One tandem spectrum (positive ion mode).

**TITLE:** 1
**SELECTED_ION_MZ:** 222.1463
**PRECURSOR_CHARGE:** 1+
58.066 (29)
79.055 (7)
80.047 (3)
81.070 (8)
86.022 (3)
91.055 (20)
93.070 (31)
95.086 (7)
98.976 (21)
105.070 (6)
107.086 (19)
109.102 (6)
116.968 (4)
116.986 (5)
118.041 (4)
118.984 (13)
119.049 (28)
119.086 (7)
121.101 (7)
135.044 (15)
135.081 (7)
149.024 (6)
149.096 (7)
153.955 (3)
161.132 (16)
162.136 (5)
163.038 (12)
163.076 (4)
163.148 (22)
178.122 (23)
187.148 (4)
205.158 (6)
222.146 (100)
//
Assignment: Ion formula C11H21NNaO2+; adduct and structure open. This ion alone may not settle the call. Eluted at 281 s.

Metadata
Species: Homo sapiens
Mass spectrometer: Q-Exactive MS
Study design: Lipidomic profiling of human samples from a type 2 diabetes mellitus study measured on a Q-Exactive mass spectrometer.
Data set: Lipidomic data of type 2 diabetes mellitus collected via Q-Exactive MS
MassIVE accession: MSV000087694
